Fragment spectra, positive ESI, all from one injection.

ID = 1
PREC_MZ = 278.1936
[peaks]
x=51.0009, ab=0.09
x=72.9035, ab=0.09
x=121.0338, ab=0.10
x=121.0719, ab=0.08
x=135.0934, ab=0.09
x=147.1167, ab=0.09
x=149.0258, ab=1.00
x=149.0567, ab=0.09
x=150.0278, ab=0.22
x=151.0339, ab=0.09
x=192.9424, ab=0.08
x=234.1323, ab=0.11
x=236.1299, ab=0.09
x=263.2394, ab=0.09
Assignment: Small ions: 147.1167 C11H15+. Retention 651 s.

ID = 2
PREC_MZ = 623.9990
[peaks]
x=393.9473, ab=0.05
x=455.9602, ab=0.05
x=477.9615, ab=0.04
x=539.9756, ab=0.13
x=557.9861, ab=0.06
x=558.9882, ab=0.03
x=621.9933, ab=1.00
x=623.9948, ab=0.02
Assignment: Reads as inorganic or metal-containing ion. Retention 687 s.

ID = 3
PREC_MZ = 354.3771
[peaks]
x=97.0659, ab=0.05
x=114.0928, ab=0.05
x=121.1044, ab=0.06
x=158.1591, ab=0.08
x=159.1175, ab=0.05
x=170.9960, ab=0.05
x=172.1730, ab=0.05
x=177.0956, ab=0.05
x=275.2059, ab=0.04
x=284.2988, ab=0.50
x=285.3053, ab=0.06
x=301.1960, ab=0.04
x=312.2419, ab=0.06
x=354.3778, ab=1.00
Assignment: Not annotated. Retention 761 s.

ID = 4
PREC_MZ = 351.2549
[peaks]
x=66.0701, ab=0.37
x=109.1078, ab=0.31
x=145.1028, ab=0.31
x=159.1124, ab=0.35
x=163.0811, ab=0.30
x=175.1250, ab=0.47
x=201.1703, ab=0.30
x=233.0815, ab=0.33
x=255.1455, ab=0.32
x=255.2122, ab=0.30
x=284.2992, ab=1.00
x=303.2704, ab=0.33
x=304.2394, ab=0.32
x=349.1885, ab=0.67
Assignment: No confident match or formula. Retention 762 s.

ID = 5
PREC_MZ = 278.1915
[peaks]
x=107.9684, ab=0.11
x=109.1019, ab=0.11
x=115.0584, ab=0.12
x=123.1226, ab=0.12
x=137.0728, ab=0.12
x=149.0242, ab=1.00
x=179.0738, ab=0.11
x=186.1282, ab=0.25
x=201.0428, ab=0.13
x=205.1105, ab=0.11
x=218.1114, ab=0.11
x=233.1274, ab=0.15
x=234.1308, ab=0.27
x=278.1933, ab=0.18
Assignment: Unknown. Retention 765 s.

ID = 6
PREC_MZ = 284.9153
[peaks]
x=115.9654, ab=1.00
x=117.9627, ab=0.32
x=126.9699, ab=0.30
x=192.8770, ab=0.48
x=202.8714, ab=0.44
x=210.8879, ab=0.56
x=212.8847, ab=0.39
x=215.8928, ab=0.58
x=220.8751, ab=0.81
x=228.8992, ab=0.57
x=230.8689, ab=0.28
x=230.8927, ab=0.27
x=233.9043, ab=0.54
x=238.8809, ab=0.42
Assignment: Reads as inorganic or metal-containing ion. Retention 941 s.

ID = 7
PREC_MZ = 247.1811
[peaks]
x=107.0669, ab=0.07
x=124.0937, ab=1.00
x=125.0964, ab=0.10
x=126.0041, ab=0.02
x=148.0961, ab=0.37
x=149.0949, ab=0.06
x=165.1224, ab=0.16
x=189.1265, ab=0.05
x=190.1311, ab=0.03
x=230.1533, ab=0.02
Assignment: The ion at 124.0937 would be the monomer if this is a proton-bound dimer. Retention 973 s.

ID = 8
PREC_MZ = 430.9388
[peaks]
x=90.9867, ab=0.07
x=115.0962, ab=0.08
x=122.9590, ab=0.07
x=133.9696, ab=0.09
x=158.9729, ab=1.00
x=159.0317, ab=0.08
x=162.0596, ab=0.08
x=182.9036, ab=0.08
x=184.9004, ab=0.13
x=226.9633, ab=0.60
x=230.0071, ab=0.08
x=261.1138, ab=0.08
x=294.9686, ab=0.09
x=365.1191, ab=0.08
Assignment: Tentative composition C14H11Cl3N2NaO4S+. Retention 973 s.
Peak assignments: m/z 159.0317 C6H8ClN2O+; m/z 182.9036 C2H2Cl2NaO2S+

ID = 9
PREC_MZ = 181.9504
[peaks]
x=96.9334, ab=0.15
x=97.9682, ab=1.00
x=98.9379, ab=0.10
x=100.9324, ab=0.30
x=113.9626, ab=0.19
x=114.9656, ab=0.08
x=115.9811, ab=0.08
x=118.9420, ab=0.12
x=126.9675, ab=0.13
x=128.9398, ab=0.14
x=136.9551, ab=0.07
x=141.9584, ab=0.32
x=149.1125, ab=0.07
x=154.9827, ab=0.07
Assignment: Reads as inorganic or metal-containing ion. Retention 990 s.

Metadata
Organism: Homo sapiens
MS platform: maXis
Preparation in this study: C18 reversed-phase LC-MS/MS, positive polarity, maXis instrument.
Run details: clinical group: inflammatory bowel disease; method: C18 LC-MS/MS, positive mode, maXis; material: stool
Project: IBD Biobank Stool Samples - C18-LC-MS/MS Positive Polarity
Keywords: Human, IBD, Stool
MassIVE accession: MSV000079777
